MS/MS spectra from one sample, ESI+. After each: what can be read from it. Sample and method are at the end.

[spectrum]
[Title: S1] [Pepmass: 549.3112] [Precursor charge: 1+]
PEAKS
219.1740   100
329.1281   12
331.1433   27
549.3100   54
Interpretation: Candidate ion formulas, none certain: C36H41N2O3+ 0.14. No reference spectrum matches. tR 7.3 min.

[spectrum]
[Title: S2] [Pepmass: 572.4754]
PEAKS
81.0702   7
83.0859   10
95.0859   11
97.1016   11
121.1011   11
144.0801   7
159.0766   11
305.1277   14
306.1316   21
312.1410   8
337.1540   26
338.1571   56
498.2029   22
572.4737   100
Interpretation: By mass alone: 159.0766 C6H11N2O3+, 121.1011 C9H13+, 81.0702 C6H9+. Formula: undetermined. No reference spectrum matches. tR 7.3 min.

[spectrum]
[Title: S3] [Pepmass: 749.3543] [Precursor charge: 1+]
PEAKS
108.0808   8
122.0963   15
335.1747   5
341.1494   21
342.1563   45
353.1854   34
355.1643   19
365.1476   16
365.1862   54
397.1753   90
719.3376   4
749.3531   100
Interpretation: By mass alone: 122.0963 C8H12N+, 108.0808 C7H10N+. Formula: undetermined. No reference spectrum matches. tR 7.3 min.

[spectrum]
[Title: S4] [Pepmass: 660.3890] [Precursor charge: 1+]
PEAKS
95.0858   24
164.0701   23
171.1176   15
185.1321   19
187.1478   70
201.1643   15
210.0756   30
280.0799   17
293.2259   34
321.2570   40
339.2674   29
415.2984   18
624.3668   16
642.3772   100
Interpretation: Precursor loses H2O to 642.3772, 2 H2O to 624.3668. Fragments: 642.3772 C40H52NO6+, 339.2674 C24H35O+, 321.2570 C24H33+, 293.2259 C22H29+, 210.0756 C10H12NO4+, 187.1478 C14H19+. Tentative composition C40H54NO7+. Confidence 0.65. tR 7.3 min.

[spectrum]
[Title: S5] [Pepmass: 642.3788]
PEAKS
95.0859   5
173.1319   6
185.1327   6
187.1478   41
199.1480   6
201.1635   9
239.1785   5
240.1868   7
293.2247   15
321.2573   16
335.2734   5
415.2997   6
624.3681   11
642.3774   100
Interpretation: Precursor loses H2O to 624.3681. By mass alone: 173.1319 C13H17+, 95.0859 C7H11+. Formula: undetermined. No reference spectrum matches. tR 7.4 min.

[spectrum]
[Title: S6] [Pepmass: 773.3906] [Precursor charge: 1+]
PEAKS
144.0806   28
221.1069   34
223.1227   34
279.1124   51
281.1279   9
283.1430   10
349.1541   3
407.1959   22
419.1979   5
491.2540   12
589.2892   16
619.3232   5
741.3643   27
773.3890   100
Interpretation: Precursor loses CH4O to 741.3643. By mass alone: 144.0806 C10H10N+. Formula: undetermined. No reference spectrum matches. tR 7.4 min.

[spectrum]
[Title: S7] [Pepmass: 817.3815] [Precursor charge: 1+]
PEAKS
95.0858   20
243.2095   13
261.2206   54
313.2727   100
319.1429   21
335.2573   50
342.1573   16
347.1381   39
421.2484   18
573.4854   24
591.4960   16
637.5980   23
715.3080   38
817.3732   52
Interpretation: By mass alone: 95.0858 C7H11+. Formula: undetermined. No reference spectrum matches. tR 7.4 min.

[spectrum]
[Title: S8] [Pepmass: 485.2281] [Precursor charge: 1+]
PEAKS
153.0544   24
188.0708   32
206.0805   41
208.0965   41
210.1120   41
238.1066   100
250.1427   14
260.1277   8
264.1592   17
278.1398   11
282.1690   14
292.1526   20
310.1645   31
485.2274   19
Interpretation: By mass alone: 153.0544 C8H9O3+. Formula: undetermined. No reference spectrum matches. tR 7.5 min.

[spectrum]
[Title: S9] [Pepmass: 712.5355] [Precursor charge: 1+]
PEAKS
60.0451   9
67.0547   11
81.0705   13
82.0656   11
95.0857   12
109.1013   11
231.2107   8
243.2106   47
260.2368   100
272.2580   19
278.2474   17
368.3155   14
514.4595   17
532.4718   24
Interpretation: Precursor loses C6H12O6 to 532.4718. A weak lead: HexCer 34:3;O3, C40H73NO9, [M+H]+. Confidence 0.60. tR 7.5 min.

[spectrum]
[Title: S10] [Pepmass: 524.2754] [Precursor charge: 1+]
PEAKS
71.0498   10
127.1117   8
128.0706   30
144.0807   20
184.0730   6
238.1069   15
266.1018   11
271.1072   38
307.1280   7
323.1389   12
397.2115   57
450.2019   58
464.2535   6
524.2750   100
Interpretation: Precursor loses C2H4O2 to 464.2535. Fragments: 450.2019 C25H28N3O5+, 397.2115 C23H29N2O4+, 271.1072 C15H15N2O3+, 128.0706 C6H10NO2+. C29H38N3O6+; most likely C29H37N3O6 as [M+H]+. No structure assigned. Confidence 0.78. tR 7.6 min.

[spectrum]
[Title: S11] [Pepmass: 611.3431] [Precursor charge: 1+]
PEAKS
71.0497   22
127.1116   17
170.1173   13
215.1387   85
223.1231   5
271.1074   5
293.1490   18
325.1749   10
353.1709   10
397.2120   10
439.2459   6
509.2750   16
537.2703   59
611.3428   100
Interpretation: By mass alone: 170.1173 C9H16NO2+, 127.1116 C8H15O+. Candidate ion formulas, none certain: C33H47N4O7+ 0.13. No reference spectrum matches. tR 7.7 min.

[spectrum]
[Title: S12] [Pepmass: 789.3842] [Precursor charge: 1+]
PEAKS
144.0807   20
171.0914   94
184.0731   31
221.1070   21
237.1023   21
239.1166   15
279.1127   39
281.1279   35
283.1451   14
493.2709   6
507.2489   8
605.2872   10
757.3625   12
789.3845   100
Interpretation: By mass alone: 171.0914 C11H11N2+, 144.0807 C10H10N+. Formula: undetermined. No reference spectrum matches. tR 7.8 min.

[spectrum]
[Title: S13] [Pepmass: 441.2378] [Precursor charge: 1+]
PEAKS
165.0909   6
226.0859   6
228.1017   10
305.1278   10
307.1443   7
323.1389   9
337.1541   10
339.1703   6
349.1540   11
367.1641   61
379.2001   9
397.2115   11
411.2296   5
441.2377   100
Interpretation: Assigned ions: 397.2115 C23H29N2O4+, 379.2001 C23H27N2O3+, 367.1641 C21H23N2O4+, 337.1541 C20H21N2O3+, 323.1389 C19H19N2O3+, 228.1017 C14H14NO2+. C25H33N2O5+; most likely C25H32N2O5 as [M+H]+. No structure assigned. Confidence 0.86. tR 7.9 min.
Candidates for C25H32N2O5 [M+H]+, with the chance of each: Ifetroban, CCCCCNC(=O)c1coc(C2C3CCC(O3)C2Cc2ccccc2CCC(=O)O)n1: 0.10; Cc1c(Oc2ccccc2)ccc([N+](=O)[O-])c1N1CCCC(CCC(=O)OC(C)(C)C)C1: 0.05; COC(=O)C(C(C)O)C1CC2c3[nH]c4ccccc4c3CCN2C=C1C(=O)OC(C)(C)C: 0.04; none of these: 0.81

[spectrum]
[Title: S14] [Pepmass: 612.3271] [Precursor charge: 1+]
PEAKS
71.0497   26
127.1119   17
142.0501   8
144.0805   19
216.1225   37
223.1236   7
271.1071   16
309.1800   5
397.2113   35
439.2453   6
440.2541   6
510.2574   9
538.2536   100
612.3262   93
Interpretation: By mass alone: 144.0805 C10H10N+, 142.0501 C6H8NO3+, 127.1119 C8H15O+. Formula: undetermined. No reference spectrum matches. tR 8.2 min.

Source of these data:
Species: Phyla scaberrima
Acquired on: Orbitrap Fusion
Study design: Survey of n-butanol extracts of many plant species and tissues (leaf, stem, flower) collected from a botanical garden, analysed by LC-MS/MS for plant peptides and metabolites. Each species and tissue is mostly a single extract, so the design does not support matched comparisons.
Setting: botanical garden, adult live plants
Material: stem
Study: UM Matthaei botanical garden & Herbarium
Tags: Plant peptides
